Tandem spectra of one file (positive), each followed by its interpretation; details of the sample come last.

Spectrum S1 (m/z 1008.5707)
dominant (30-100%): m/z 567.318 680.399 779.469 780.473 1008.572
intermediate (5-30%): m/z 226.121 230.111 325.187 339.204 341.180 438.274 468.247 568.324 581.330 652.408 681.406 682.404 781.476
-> [M+H]+ of C46H77N11O14; a weak lead is CCC(C)C(NC(=O)C(CCC(=O)O)NC(=O)C(CC(C)C)NC(=O)C(CCC(N)=O)NC(=O)C1CCCN1C(=O)C(N)C(C)C)C(=O)NC(C(=O)N1CCCC1C(=O)NC(CC(N)=O)C(=O)O)C(C)C or something close to it. (p = 0.61). Retention time: 257 s.
Chance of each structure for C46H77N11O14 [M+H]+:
  CCC(C)C(NC(=O)C(CCC(=O)O)NC(=O)C(CC(C)C)NC(=O)C(CCC(N)=O)NC(=O)C1CCCN1C(=O)C(N)C(C)C)C(=O)NC(C(=O)N1CCCC1C(=O)NC(CC(N)=O)C(=O)O)C(C)C: 61%
  something else: 39%
Peak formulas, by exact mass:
  226.121 C15H16NO+
  1008.572 C46H78N11O14+ precursor

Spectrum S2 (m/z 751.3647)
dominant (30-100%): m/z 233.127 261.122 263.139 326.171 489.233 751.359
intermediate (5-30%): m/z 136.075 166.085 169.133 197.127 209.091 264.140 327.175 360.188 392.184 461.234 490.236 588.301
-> [M+H]+ of C38H50N6O10; probably CC(C)C(NC(=O)C1CCCN1C(=O)C(N)Cc1ccc(O)cc1)C(=O)NC(CCC(=O)O)C(=O)N1CCCC1C(=O)NC(Cc1ccccc1)C(=O)O or a near isomer. (p = 0.77). Retention time: 258 s.
Chance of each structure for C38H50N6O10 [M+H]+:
  CC(C)C(NC(=O)C1CCCN1C(=O)C(N)Cc1ccc(O)cc1)C(=O)NC(CCC(=O)O)C(=O)N1CCCC1C(=O)NC(Cc1ccccc1)C(=O)O: 77%
  something else: 23%
Peak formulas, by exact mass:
  136.075 C8H10NO+
  166.085 C9H12NO2+
  169.133 C9H17N2O+
  197.127 C10H17N2O2+
  209.091 C10H13N2O3+
  233.127 C13H17N2O2+
  261.122 C14H17N2O3+
  263.139 C14H19N2O3+
  751.359 C38H51N6O10+ precursor

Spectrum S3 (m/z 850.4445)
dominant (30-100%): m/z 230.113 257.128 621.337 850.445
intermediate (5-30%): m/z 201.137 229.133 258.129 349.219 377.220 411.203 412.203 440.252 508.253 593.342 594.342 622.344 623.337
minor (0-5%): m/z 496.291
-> Best ion formula, uncertain: C42H60N9O10+. (p = 0.59). Retention time: 258 s.
Peak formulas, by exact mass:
  201.137 C13H17N2+
  850.445 C42H60N9O10+ precursor

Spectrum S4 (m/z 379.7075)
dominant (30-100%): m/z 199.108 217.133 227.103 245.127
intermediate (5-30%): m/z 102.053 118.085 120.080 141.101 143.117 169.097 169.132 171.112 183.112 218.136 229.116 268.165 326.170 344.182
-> Low-mass fragments fit 120.080 C8H10N+, 118.085 C5H12NO2+. Often a marker: 120.080 (phenylalanine immonium); isomers are possible. No confident formula. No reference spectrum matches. Retention time: 261 s.

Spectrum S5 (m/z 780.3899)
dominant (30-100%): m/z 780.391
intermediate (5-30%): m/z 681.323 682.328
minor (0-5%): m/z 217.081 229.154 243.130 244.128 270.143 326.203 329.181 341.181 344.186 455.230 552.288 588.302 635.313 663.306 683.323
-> Likely formula C37H55N7O10 ([M+Na]+, ion C37H55N7NaO10+). Likely class: Carboxylic acids and derivatives. This ion alone may not settle the call. (p = 0.82). Retention time: 262 s.

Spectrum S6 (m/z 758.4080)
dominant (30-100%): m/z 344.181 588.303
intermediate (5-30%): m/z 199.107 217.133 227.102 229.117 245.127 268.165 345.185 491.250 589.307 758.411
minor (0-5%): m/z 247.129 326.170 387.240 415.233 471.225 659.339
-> Likely formula C37H55N7O10 ([M+H]+, ion C37H56N7O10+). Likely class: Carboxylic acids and derivatives. (p = 0.88). Retention time: 263 s.
Chance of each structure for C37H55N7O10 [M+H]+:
  CC(NC(=O)C(N)C(C)C)C(=O)N1CCCC1C(=O)NC(Cc1ccccc1)C(=O)N1CCCC1C(=O)NC(CCC(=O)O)C(=O)NC(C(=O)O)C(C)C (in silico): 22%
  something else: 78%
Peak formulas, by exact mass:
  199.107 C9H15N2O3+
  217.133 C13H17N2O+
  245.127 C14H17N2O2+
  268.165 C13H22N3O3+
  758.411 C37H56N7O10+ precursor

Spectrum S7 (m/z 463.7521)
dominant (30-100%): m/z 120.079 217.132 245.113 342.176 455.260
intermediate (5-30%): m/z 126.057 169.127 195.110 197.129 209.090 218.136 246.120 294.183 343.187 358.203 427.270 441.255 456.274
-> No confident formula. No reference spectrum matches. Retention time: 265 s.

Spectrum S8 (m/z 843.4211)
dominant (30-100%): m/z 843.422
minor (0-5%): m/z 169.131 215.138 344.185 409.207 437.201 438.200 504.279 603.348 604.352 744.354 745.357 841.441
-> Likely formula C38H60N8O12 ([M+Na]+, ion C38H60N8NaO12+). This ion alone may not settle the call. (p = 0.86). Retention time: 266 s.
Peak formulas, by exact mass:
  169.131 C9H17N2O+
  843.422 C38H60N8NaO12+ precursor

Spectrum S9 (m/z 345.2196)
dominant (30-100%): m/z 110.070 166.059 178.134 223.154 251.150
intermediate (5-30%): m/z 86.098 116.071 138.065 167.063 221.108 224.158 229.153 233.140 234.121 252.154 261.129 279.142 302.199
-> Likely magnesium adduct ion: MgC13H34N2O5Na+. (p = 0.51). Retention time: 267 s.

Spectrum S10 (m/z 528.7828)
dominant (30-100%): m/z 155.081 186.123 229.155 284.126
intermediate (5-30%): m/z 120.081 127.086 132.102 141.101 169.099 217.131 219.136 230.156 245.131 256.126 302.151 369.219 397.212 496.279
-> Low-mass fragments fit 132.102 C6H14NO2+, 120.081 C8H10N+. No confident formula. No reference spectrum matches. Retention time: 271 s.

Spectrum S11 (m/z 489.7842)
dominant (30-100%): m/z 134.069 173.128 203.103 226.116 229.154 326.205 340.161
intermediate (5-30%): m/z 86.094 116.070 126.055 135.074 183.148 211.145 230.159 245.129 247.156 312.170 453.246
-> Low-mass fragments fit 126.055 C6H8NO2+, 116.070 C5H10NO2+, 86.094 C5H12N+. Often a marker: 86.094 (leucine or isoleucine immonium); isomers are possible. No confident formula. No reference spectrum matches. Retention time: 272 s.

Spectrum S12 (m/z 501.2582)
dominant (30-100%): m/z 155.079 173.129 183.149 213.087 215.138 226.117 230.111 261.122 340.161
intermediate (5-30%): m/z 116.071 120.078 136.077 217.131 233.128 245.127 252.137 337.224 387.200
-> Low-mass fragments fit 116.071 C5H10NO2+. No confident formula. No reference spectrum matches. Retention time: 273 s.

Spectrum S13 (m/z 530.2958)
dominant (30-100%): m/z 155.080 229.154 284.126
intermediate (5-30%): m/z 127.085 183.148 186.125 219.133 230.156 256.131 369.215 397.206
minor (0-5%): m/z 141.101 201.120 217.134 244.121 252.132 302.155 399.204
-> [M+H]+ of C27H39N5O6; a weak lead is CCC(C)C(NC(=O)C1CCCN1C(=O)C(Cc1ccccc1)NC(=O)C1CCCN1C(=O)CN)C(=O)O or something close to it. Likely class: Polypeptides. (p = 0.51). Retention time: 273 s.
Chance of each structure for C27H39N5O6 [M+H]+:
  CCC(C)C(NC(=O)C1CCCN1C(=O)C(Cc1ccccc1)NC(=O)C1CCCN1C(=O)CN)C(=O)O: 29%
  CC(C)CC(NC(=O)C1CCCN1C(=O)C(Cc1ccccc1)NC(=O)C1CCCN1C(=O)CN)C(=O)O: 17%
  something else: 54%
Peak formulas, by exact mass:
  127.085 C6H11N2O+
  141.101 C7H13N2O+
  155.080 C7H11N2O2+
  183.148 C10H19N2O+
  186.125 C13H16N+
  217.134 C13H17N2O+
  219.133 C9H19N2O4+
  229.154 C11H21N2O3+
  256.131 C16H18NO2+
  284.126 C17H18NO3+
  302.155 C14H24NO6+
  369.215 C22H29N2O3+
  397.206 C18H29N4O6+
  399.204 C26H27N2O2+

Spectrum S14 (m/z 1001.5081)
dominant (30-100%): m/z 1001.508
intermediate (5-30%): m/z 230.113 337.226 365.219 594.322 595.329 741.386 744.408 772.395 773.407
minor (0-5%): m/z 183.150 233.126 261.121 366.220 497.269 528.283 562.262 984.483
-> [M+H]+ of C50H68N10O12; a weak lead is CCC(C)C(NC(=O)C1CCCN1C(=O)CNC(=O)C1CCCN1C(=O)C(Cc1ccccc1)NC(=O)C1CCCN1C(=O)C(N)Cc1ccc(O)cc1)C(=O)N1CCCC1C(=O)NC(CC(N)=O)C(=O)O or something close to it. Likely class: Carboxylic acids and derivatives. (p = 0.50). Retention time: 273 s.
Chance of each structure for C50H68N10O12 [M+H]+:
  CCC(C)C(NC(=O)C1CCCN1C(=O)CNC(=O)C1CCCN1C(=O)C(Cc1ccccc1)NC(=O)C1CCCN1C(=O)C(N)Cc1ccc(O)cc1)C(=O)N1CCCC1C(=O)NC(CC(N)=O)C(=O)O: 38%
  something else: 62%
Peak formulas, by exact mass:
  261.121 C14H17N2O3+
  984.483 C50H66N9O12+
  1001.508 C50H69N10O12+ precursor

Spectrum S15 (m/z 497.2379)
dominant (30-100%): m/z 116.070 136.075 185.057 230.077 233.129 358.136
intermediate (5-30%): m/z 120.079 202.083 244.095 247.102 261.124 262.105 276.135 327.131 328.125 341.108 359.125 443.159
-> Low-mass fragments fit 116.070 C5H10NO2+. No confident formula. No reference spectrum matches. Retention time: 273 s.

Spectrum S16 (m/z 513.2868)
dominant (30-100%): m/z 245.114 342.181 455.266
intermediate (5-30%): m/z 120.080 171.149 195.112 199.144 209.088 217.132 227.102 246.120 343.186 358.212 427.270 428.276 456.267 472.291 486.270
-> Precursor loses HCN to 486.270. Low-mass fragments fit 120.080 C8H10N+. Often a marker: 120.080 (phenylalanine immonium); isomers are possible. No confident formula. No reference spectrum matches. Retention time: 276 s.

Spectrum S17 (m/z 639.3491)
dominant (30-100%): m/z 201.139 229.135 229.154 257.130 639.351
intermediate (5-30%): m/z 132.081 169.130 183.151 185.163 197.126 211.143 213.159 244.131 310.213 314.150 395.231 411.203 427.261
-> Likely formula C33H46N6O7 ([M+H]+, ion C33H47N6O7+). This scan alone may not settle the call. (p = 0.84). Retention time: 277 s.
Peak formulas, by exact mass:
  132.081 C9H10N+
  185.163 C10H21N2O+
  197.126 C10H17N2O2+
  211.143 C11H19N2O2+
  213.159 C11H21N2O2+
  229.154 C11H21N2O3+
  244.131 C15H18NO2+
  257.130 C20H17+
  411.203 C22H27N4O4+
  639.351 C33H47N6O7+ precursor

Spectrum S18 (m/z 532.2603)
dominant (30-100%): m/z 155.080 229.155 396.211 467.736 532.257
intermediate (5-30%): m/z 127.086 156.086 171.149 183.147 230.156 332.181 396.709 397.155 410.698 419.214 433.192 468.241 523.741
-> Precursor loses CH2O2 + H2O to 468.241. No confident formula. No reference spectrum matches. Retention time: 278 s.

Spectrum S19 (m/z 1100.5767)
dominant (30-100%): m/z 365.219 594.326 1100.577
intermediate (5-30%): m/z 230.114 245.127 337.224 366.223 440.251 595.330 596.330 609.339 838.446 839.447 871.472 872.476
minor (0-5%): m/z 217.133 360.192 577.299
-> Ion formula C55H78N11O13+; adduct and structure open. (p = 0.98). Retention time: 282 s.
Peak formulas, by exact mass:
  217.133 C13H17N2O+
  245.127 C14H17N2O2+
  1100.577 C55H78N11O13+ precursor

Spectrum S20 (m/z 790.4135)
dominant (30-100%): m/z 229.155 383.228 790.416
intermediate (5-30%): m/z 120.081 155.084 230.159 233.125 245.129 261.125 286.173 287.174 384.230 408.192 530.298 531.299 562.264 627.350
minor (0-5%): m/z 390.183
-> [M+H]+ of C41H55N7O9; probably CCC(C)C(NC(=O)C1CCCN1C(=O)CNC(=O)C1CCCN1C(=O)C(Cc1ccccc1)NC(=O)C1CCCN1C(=O)C(N)Cc1ccc(O)cc1)C(=O)O or a near isomer. (p = 0.71). Retention time: 287 s.
Chance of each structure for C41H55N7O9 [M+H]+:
  CCC(C)C(NC(=O)C1CCCN1C(=O)CNC(=O)C1CCCN1C(=O)C(Cc1ccccc1)NC(=O)C1CCCN1C(=O)C(N)Cc1ccc(O)cc1)C(=O)O: 71%
  something else: 29%
Peak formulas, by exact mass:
  120.081 C8H10N+
  155.084 C12H11+
  229.155 C11H21N2O3+
  261.125 C19H17O+
  562.264 C30H36N5O6+
  790.416 C41H56N7O9+ precursor

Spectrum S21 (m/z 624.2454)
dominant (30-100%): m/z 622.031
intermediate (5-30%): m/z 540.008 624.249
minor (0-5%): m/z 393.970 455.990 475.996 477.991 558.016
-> Ion formula C29H39N5NaO7S+; adduct and structure open. This ion alone may not settle the call. Much of the strong signal is not assigned to this ion. Retention time: 287 s.

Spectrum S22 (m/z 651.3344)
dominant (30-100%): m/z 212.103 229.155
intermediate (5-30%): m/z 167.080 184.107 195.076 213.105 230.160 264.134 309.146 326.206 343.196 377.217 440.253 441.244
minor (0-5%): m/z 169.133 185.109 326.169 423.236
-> Likely formula C30H46N6O10 ([M+H]+, ion C30H47N6O10+). This scan alone may not settle the call. (p = 0.90). Retention time: 290 s.
Peak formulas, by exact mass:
  167.080 C8H11N2O2+
  169.133 C9H17N2O+
  184.107 C8H14N3O2+
  195.076 C9H11N2O3+
  229.155 C11H21N2O3+
  440.253 C25H34N3O4+

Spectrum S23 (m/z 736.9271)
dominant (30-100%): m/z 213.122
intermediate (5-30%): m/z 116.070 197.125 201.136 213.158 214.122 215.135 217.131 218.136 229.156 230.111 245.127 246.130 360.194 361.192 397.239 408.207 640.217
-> Low-mass fragments fit 116.070 C5H10NO2+. No confident formula. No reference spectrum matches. Retention time: 291 s.

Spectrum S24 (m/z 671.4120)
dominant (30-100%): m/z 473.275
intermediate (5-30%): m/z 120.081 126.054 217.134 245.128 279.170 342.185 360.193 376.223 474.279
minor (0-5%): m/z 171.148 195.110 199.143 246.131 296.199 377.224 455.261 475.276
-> [M+H]+ of C35H54N6O7; a weak lead is CC(C)CC(NC(=O)C(Cc1ccccc1)NC(=O)C1CCCN1C(=O)C1CCCN1C(=O)C(NC(=O)C(N)C(C)C)C(C)C)C(=O)O or something close to it. Likely class: Polypeptides. (p = 0.58). Retention time: 293 s.
Chance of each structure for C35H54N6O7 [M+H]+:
  CC(C)CC(NC(=O)C(Cc1ccccc1)NC(=O)C1CCCN1C(=O)C1CCCN1C(=O)C(NC(=O)C(N)C(C)C)C(C)C)C(=O)O: 58%
  CCC(C)C(NC(=O)C(Cc1ccccc1)NC(=O)C1CCCN1C(=O)C1CCCN1C(=O)C(NC(=O)C(N)C(C)C)C(C)C)C(=O)O (in silico): 5%
  something else: 37%
Peak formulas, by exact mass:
  120.081 C8H10N+
  126.054 C6H8NO2+
  171.148 C9H19N2O+
  217.134 C13H17N2O+
  245.128 C14H17N2O2+
  342.185 C24H24NO+
  360.193 C24H26NO2+
  473.275 C25H37N4O5+
  475.276 C26H39N2O6+

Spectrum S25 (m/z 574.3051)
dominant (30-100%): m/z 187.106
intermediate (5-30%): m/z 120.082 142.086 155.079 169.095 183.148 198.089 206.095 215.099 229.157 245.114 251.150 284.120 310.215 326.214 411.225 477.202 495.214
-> Best ion formula, uncertain: C25H44N5O10+. This spectrum alone may not be enough to confirm it. (p = 0.55). Retention time: 294 s.
Peak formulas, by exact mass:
  142.086 C7H12NO2+
  183.148 C10H19N2O+
  187.106 C8H15N2O3+
  198.089 C13H12NO+
  206.095 C15H12N+
  229.157 C16H21O+
  310.215 C21H28NO+
  411.225 C24H31N2O4+

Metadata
Organism: Staphylococcus aureus
MS platform: impact
Strain: LAC
Time: 2.0 h
Medium: RPMI + 10% LB
Method: positive polarity, MS2
Data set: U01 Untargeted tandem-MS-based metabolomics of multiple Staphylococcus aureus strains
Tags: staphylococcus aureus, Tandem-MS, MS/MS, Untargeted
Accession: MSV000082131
